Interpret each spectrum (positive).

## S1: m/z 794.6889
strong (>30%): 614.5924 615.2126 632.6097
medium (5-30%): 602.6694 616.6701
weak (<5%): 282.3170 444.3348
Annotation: The ion is C48H92NO7+. This scan alone may not settle the call. Observed at 1475 s.

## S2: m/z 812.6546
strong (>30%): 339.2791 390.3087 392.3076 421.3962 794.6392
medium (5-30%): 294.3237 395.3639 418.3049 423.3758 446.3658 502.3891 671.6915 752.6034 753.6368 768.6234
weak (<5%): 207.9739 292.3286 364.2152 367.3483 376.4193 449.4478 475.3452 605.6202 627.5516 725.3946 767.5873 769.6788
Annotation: The ion is C47H91NO7P+. This scan alone may not settle the call. Observed at 1497 s.

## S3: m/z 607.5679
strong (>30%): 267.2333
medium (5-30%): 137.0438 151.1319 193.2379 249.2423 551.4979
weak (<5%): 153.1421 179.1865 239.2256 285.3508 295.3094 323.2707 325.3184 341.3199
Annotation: The ion is C39H75O4+. This scan alone may not settle the call. Observed at 1512 s.
Peak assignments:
  267.2333 = C17H31O2+

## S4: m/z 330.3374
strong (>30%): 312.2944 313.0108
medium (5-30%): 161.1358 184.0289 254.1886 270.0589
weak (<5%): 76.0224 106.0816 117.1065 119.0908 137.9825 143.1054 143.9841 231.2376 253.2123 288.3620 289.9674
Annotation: Tentative composition C20H44NO2+. Much of the strong signal is not assigned to this ion. Observed at 1509 s.

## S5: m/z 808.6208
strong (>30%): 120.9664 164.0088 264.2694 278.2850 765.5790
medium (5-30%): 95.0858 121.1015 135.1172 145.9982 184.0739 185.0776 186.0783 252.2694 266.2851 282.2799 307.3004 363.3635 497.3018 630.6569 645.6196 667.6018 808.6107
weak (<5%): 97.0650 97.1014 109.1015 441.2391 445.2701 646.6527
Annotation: Tentative composition C47H87NO7P+. This scan alone may not settle the call. Observed at 1500 s.
Peak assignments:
  765.5790 = C45H82O7P+ loss of C2H5N
  667.6018 = C45H79O3+ loss of C2H8NO4P
  646.6527 = C43H84NO2+ loss of C4H3O5P
  645.6196 = C43H81O3+ loss of C4H6NO4P
  630.6569 = C43H84NO+ loss of C4H3O6P
  363.3635 = C25H47O+
  307.3004 = C21H39O+
  282.2799 = C18H36NO+
  278.2850 = C19H36N+
  266.2851 = C18H36N+
  264.2694 = C18H34N+
  252.2694 = C17H34N+
  184.0739 = C5H15NO4P+
  135.1172 = C10H15+
  121.1015 = C9H13+
  109.1015 = C8H13+
  97.1014 = C7H13+
  97.0650 = C6H9O+
  95.0858 = C7H11+

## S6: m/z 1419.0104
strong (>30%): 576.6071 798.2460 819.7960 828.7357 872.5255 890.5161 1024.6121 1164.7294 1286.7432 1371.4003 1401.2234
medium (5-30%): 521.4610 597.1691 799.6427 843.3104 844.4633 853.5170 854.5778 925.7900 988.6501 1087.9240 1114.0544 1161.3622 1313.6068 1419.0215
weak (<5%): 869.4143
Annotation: Tentative composition C77H146NO17P2+. This scan alone may not settle the call. Much of the strong signal is not assigned to this ion. Observed at 1512 s.

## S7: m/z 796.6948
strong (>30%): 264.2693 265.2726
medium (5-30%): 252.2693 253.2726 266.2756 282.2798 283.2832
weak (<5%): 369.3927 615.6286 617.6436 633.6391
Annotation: Probably HexCer 42:1;O2, C48H93NO8, as [M+H-H2O]+. The selected precursor is its M+2 isotope peak. Observed at 1479 s.

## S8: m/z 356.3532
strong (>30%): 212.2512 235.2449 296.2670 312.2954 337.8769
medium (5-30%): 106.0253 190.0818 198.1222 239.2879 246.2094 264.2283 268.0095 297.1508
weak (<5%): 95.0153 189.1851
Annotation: Tentative composition C22H46NO2+. Much of the strong signal is not assigned to this ion. Observed at 1507 s.

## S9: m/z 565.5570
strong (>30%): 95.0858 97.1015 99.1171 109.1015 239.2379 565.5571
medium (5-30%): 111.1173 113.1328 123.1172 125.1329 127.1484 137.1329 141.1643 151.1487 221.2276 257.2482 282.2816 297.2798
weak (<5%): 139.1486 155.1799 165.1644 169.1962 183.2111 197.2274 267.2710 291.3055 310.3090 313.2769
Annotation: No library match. Tentative formulas, best first: C37H73O3+, score 0.89. The first would be C37H72O3 as [M+H]+. Assuming C37H73O3+: fragments: 297.2798 C19H37O2+, 257.2482 C16H33O2+, 239.2379 C16H31O+, 221.2276 C16H29+, 183.2111 C13H27+, 169.1962 C12H25+, 165.1644 C12H21+, 155.1799 C11H23+, 151.1487 C11H19+, 141.1643 C10H21+, 139.1486 C10H19+, 137.1329 C10H17+, 127.1484 C9H19+, 125.1329 C9H17+, 123.1172 C9H15+, 113.1328 C8H17+, 111.1173 C8H15+, 109.1015 C8H13+, 99.1171 C7H15+, 97.1015 C7H13+, 95.0858 C7H11+. Observed at 1514 s.

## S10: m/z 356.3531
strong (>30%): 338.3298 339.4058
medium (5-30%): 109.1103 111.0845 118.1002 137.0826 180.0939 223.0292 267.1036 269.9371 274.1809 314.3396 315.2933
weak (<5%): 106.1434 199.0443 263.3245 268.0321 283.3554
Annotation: Tentative composition C22H46NO2+. Much of the strong signal is not assigned to this ion. Observed at 1488 s.

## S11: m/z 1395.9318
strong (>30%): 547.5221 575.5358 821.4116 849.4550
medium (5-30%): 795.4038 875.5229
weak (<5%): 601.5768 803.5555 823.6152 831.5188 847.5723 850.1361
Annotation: Tentative composition C75H138NaO17P2+. This scan alone may not settle the call. Much of the strong signal is not assigned to this ion. Observed at 1481 s.

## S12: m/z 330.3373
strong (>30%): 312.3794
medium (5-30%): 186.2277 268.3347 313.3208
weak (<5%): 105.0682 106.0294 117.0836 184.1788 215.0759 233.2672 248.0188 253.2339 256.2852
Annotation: Tentative composition C20H44NO2+. Much of the strong signal is not assigned to this ion. Observed at 1487 s.

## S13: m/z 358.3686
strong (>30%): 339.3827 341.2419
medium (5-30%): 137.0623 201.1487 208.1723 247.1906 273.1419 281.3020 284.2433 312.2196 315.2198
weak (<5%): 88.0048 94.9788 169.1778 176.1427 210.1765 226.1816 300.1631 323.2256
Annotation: Tentative composition C22H48NO2+. Observed at 1499 s.

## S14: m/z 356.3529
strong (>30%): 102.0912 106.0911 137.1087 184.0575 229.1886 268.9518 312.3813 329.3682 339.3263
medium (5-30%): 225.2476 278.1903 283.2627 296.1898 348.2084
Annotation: The ion is C22H46NO2+. Much of the strong signal is not assigned to this ion. Observed at 1479 s.

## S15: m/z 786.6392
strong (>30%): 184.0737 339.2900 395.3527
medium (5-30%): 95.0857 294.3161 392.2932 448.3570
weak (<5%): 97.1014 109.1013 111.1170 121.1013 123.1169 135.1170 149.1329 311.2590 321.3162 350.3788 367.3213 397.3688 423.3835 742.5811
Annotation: A weak lead: PE O-40:2, C45H88NO7P, [M+H]+. Observed at 1503 s.
Peak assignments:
  448.3570 = C24H51NO4P+
  423.3835 = C27H51O3+
  395.3527 = C25H47O3+
  392.2932 = C20H43NO4P+
  367.3213 = C23H43O3+
  350.3788 = C24H48N+
  339.2900 = C21H39O3+
  294.3161 = C20H40N+
  184.0737 = C5H15NO4P+
  135.1170 = C10H15+
  109.1013 = C8H13+
  97.1014 = C7H13+
  95.0857 = C7H11+

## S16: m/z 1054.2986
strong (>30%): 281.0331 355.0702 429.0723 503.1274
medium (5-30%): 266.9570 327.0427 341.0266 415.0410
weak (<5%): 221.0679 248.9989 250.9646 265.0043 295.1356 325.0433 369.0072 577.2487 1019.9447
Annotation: Reads as siloxane background ion. Observed at 1517 s.

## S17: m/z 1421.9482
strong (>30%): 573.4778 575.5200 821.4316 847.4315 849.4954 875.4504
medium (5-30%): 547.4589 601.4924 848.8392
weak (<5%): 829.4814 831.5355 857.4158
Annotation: Tentative composition C77H140NaO17P2+. Another ion of the same compound would help confirm this. Much of the strong signal is not assigned to this ion. Observed at 1484 s.

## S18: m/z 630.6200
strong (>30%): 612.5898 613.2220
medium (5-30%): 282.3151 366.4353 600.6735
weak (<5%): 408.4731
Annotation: Tentative composition C42H80NO2+. This scan alone may not settle the call. Much of the strong signal is not assigned to this ion. Observed at 1475 s.

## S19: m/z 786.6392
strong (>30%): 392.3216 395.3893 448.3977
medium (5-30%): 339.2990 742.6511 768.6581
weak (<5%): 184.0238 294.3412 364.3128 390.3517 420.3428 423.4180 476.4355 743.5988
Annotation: Tentative composition C45H89NO7P+. This scan alone may not settle the call. Observed at 1503 s.
Peak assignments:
  742.6511 = C44H89NO5P+ loss of CO2
  395.3893 = C26H51O2+

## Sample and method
Sample origin: Homo sapiens
MS platform: LTQ Orbitrap Velos
Time: 48 h
Material: cells
Strain: HEK293T
Treatment: viral protein orf9b plasmid
Study: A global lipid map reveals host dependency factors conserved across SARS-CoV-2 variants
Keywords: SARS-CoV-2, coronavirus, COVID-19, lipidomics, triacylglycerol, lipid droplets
